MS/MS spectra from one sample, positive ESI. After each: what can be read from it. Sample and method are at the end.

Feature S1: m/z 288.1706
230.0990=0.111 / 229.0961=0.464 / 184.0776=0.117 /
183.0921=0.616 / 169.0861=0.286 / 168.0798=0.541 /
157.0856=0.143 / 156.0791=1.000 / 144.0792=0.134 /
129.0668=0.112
Neutral losses: C3H9N to 229.0961. Best ion formula, uncertain: C16H22N3O2+. This scan alone may not settle the call. Elutes at 1.9 min.

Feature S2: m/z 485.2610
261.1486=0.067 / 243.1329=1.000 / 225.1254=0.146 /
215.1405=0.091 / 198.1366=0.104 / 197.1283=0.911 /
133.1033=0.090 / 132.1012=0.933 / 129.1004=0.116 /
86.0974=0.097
The ion is C22H37N4O8+. This scan alone may not settle the call. Elutes at 2.4 min.

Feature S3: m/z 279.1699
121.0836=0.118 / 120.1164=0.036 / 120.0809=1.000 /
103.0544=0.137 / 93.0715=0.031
Likely formula C15H22N2O3 ([M+H]+, ion C15H23N2O3+). This scan alone may not settle the call. Elutes at 2.6 min.

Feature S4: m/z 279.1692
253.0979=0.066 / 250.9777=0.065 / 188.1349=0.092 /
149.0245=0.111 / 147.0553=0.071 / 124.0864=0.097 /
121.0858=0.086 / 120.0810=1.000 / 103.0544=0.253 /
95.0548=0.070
Assigned ions: 120.0810 C8H10N+, 103.0544 C8H7+. Tentatively H-Phe-Leu-OH, CC(C)CC(NC(=O)C(N)Cc1ccccc1)C(=O)O or a related isomer (C15H22N2O3, [M+H]+). Elutes at 2.7 min.

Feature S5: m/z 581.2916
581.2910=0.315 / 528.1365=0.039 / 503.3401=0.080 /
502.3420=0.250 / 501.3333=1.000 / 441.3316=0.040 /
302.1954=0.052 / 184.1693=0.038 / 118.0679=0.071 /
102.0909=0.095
Neutral losses: SO3 to 501.3333. Small ions: 102.0909 C5H12NO+. Elutes at 2.7 min.

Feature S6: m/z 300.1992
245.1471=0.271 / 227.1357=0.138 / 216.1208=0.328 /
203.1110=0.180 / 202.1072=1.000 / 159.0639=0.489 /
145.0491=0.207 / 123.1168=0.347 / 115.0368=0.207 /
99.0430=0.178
Small ions: 123.1168 C9H15+. Elutes at 2.8 min.

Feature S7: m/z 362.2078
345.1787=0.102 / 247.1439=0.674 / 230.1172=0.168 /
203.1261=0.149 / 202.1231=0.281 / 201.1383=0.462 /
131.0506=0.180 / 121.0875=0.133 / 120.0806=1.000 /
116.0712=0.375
Fragment formulas: 247.1439 C14H19N2O2+, 120.0806 C8H10N+. Tentatively Val-Phe-Pro, CC(C)C(N)C(=O)NC(Cc1ccccc1)C(=O)N1CCCC1C(=O)O or a related isomer (C19H27N3O4, [M+H]+). Class: Carboxylic acids and derivatives. Elutes at 2.9 min.
Possible structures for C19H27N3O4 [M+H]+ (probability): Val-Phe-Pro, CC(C)C(N)C(=O)NC(Cc1ccccc1)C(=O)N1CCCC1C(=O)O 7%; Phe-Val-Pro, CC(C)C(NC(=O)C(N)Cc1ccccc1)C(=O)N1CCCC1C(=O)O 5%; something else 88%

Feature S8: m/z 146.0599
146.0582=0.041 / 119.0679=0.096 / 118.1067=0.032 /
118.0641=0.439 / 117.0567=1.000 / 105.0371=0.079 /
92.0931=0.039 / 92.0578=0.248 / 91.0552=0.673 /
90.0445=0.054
Neutral losses: CO to 118.0641. The ion is C9H8NO+. This scan alone may not settle the call. Elutes at 3.1 min.

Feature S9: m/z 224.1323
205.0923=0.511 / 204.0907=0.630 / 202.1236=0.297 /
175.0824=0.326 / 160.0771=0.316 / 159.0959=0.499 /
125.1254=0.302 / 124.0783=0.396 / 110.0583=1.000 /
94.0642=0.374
Unknown. Elutes at 3.1 min.

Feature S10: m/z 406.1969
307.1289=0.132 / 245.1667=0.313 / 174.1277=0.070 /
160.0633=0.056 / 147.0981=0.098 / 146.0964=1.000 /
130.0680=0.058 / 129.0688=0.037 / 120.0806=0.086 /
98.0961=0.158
Fragments: 307.1289 C15H19N2O5+, 174.1277 C12H16N+, 146.0964 C10H12N+, 120.0806 C8H10N+, 98.0961 C6H12N+. Best ion formula, uncertain: C20H28N3O6+. Elutes at 3.1 min.

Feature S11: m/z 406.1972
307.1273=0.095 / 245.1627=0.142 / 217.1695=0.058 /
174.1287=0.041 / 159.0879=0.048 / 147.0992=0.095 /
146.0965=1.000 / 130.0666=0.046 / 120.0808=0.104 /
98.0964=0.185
Peaks explained: 146.0965 C10H12N+, 120.0808 C8H10N+, 98.0964 C6H12N+. Best ion formula, uncertain: C20H28N3O6+. Elutes at 3.2 min.

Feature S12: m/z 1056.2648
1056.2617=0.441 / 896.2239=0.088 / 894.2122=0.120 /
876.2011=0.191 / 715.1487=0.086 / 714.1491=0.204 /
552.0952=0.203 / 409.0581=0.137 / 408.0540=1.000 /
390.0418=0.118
Neutral losses: C6H10O5 to 894.2122, C6H12O6 to 876.2011. Elutes at 3.3 min.

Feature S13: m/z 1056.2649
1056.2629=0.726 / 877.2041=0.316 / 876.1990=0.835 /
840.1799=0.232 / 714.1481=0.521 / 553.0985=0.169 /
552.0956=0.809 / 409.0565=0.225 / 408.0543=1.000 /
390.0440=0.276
Neutral losses: C6H12O6 to 876.1990. Elutes at 3.3 min.

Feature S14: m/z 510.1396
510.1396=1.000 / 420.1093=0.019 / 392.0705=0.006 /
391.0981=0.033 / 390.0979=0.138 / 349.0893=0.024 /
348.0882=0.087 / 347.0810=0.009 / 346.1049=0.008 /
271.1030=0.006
No annotation. Elutes at 3.3 min.

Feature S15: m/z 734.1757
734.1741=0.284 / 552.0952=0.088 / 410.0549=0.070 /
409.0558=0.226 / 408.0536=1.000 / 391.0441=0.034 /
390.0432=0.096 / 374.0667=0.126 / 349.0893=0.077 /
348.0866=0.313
Unassigned. Elutes at 3.4 min.

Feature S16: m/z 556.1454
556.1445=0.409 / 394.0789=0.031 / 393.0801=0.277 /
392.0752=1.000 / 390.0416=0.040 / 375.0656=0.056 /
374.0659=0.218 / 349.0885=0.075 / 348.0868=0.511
Tentative formulas, best first: C22H31NNaO12S+ 0.48. Elutes at 3.4 min.

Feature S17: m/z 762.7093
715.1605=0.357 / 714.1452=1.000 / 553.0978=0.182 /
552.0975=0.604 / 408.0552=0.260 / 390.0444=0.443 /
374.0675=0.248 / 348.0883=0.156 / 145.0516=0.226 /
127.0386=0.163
Small ions: 127.0386 C6H7O3+. Elutes at 3.4 min.

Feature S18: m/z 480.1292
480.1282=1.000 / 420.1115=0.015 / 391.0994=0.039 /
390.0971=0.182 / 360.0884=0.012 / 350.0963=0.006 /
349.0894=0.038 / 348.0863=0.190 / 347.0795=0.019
Neutral losses: C5H8O4 to 348.0863. Peaks explained: 390.0971 C22H16NO6+, 348.0863 C20H14NO5+. Likely formula C25H21NO9 ([M+H]+, ion C25H22NO9+). Elutes at 3.6 min.
Possible structures for C25H21NO9 [M+H]+ (probability): O=C1OC2(c3ccc(O)cc3Oc3cc(O)ccc32)c2ccc(NC3OCC(O)C(O)C3O)cc21 (in silico) 10%; O=C1OC2(c3ccc(O)cc3Oc3cc(O)ccc32)c2cc(NC3OCC(O)C(O)C3O)ccc21 (in silico) 9%; something else 81%

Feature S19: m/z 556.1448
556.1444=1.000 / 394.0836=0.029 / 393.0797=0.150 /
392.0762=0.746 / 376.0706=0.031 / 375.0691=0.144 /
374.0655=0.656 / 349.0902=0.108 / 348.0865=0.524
Tentative formulas, best first: C27H26NO12+ 0.88. If C27H26NO12+: assigned ions: 392.0762 C21H14NO7+, 374.0655 C21H12NO6+, 348.0865 C20H14NO5+. Elutes at 3.6 min.

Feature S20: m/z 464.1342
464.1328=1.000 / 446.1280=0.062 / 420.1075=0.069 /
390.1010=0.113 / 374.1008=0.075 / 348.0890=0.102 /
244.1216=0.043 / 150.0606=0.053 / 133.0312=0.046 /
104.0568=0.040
Not annotated. Elutes at 3.7 min.

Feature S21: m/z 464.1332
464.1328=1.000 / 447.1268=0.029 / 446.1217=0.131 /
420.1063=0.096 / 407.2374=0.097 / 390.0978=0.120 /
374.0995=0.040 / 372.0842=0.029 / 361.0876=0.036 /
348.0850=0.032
Neutral losses: H2O to 446.1217. Elutes at 3.8 min.

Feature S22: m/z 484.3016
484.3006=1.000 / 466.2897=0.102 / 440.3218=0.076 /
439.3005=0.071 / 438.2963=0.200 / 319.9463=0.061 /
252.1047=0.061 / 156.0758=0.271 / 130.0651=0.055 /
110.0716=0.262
Neutral losses: H2O to 466.2897, CH2O2 to 438.2963. Small ions: 130.0651 C9H8N+. Elutes at 3.8 min.

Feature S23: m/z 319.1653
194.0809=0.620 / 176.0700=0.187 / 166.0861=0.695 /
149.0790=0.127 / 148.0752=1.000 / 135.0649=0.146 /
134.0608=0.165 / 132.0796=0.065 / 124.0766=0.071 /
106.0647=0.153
Fragments: 166.0861 C9H12NO2+, 148.0752 C9H10NO+. Likely formula C17H22N2O4 ([M+H]+, ion C17H23N2O4+). Elutes at 3.8 min.

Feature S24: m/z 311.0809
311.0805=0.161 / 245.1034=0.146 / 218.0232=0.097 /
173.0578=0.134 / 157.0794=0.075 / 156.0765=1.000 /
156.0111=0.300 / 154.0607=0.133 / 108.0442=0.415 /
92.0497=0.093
Assigned ions: 245.1034 C12H13N4O2+, 156.0765 C6H10N3O2+, 156.0111 C6H6NO2S+, 108.0442 C6H6NO+. Likely Sulfadimethoxine, COc1cc(NS(=O)(=O)c2ccc(N)cc2)nc(OC)n1 (C12H14N4O4S, [M+H]+). Elutes at 3.8 min.
Possible structures for C12H14N4O4S [M+H]+ (probability): Sulfadimethoxine, COc1cc(NS(=O)(=O)c2ccc(N)cc2)nc(OC)n1 79%; sulphamoprine, COc1cc(OC)nc(NS(=O)(=O)c2ccc(N)cc2)n1 9%; Sulfadoxine, COc1ncnc(NS(=O)(=O)c2ccc(N)cc2)c1OC 5%; something else 7%

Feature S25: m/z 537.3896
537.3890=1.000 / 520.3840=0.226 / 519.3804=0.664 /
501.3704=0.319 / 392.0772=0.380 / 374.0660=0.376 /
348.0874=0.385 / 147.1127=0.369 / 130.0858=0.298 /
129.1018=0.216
Main product ions: 147.1127 C6H15N2O2+, 130.0858 C6H12NO2+, 129.1018 C6H13N2O+. Likely formula C30H52N2O6 ([M+H]+, ion C30H53N2O6+). Elutes at 3.9 min.

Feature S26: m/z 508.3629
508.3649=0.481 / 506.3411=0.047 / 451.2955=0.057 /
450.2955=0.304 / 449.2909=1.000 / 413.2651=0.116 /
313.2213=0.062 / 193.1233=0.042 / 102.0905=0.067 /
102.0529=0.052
Best ion formula, uncertain: C29H50NO6+. This scan alone may not settle the call. Elutes at 4.0 min.

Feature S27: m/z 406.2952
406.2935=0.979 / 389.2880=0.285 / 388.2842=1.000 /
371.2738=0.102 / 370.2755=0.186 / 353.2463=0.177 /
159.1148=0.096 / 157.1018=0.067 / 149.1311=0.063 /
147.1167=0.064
Neutral losses: H2O to 388.2842. Fragments: 388.2842 C24H38NO3+, 353.2463 C24H33O2+, 157.1018 C12H13+. Likely formula C24H39NO4 ([M+H]+, ion C24H40NO4+). Elutes at 4.1 min.
Possible structures for C24H39NO4 [M+H]+ (probability): CC(CCC(=O)O)C1CCC2C3C(=NO)CC4CC(O)CCC4(C)C3CCC12C 13%; CC(CCC(=O)O)C1CCC2C3NC(=O)CC4CC(O)CCC4(C)C3CCC12C 10%; CC(CCC(=O)O)C1CCC2C3CCC4CC(O)CCC4(C)C3CC(=O)NC12C 6%; CC(CCC(=O)O)C1CCC2C3C(N)C(=O)C4CC(O)CCC4(C)C3CCC12C (in silico) 6%; CC(CCC(=O)O)C1CCC2C1(C)CCC1C3(C)CCC(O)CC3CC(=O)C12N 4%; something else 61%

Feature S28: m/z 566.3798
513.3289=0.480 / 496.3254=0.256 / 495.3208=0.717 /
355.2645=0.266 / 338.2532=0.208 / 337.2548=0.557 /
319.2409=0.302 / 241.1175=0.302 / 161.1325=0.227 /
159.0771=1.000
Peaks explained: 495.3208 C30H43N2O4+, 241.1175 C11H17N2O4+, 161.1325 C12H17+, 159.0771 C6H11N2O3+. Likely formula C30H51N3O7 ([M+H]+, ion C30H52N3O7+). Elutes at 4.2 min.

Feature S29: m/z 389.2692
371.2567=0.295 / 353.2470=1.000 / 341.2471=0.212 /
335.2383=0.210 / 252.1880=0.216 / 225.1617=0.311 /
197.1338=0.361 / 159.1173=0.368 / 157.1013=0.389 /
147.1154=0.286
Neutral losses: 2 H2O to 353.2470, 3 H2O to 335.2383. The ion is C24H37O4+. This scan alone may not settle the call. Elutes at 4.2 min.

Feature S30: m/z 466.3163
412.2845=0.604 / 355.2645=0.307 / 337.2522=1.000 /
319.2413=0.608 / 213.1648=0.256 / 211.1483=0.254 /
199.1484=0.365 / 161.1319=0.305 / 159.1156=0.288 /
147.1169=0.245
Neutral losses: 3 H2O to 412.2845. Peaks explained: 337.2522 C24H33O+, 319.2413 C24H31+. Likely glycocholic acid, CC(CCC(=O)NCC(=O)O)C1CCC2C3C(O)CC4CC(O)CCC4(C)C3CC(O)C12C (C26H43NO6, [M+H]+). Class: Steroids and steroid derivatives. Elutes at 4.4 min.
Possible structures for C26H43NO6 [M+H]+ (probability): glycocholic acid, CC(CCC(=O)NCC(=O)O)C1CCC2C3C(O)CC4CC(O)CCC4(C)C3CC(O)C12C 86%; something else 14%

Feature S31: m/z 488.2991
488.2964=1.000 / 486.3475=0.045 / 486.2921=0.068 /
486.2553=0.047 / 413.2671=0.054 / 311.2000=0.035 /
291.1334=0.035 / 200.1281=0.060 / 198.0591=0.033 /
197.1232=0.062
Neutral losses: C2H5NO2 to 413.2671. Best ion formula, uncertain: C26H43NNaO6+. This scan alone may not settle the call. Elutes at 4.4 min.

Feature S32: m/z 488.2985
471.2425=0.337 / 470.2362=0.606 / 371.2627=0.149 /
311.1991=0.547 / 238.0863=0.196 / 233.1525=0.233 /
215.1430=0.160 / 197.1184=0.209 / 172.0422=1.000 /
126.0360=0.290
Best ion formula, uncertain: C26H43NNaO6+. This scan alone may not settle the call. Elutes at 4.4 min.

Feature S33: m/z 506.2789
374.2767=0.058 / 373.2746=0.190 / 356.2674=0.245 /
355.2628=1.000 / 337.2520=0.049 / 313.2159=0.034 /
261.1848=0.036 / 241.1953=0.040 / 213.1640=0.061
The ion is C24H44NO8S+. This scan alone may not settle the call. Elutes at 4.6 min.

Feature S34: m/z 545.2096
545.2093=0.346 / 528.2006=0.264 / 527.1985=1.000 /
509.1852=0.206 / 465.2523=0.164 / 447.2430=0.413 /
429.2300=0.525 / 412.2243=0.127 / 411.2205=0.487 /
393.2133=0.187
Neutral losses: H2O to 527.1985, SO3 to 465.2523. Tentative formulas, best first: C23H37N4O7S2+ 0.11. Elutes at 4.7 min.

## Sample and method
Species: Mus musculus
Mass spectrometer: impact
Study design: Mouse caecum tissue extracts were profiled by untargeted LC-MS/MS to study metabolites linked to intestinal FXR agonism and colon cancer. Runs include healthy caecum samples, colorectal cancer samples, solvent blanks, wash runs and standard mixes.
Extract: methanol-water (1:1)
Health: healthy
Method: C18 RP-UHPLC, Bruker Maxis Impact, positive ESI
Material: caecum tissue
Data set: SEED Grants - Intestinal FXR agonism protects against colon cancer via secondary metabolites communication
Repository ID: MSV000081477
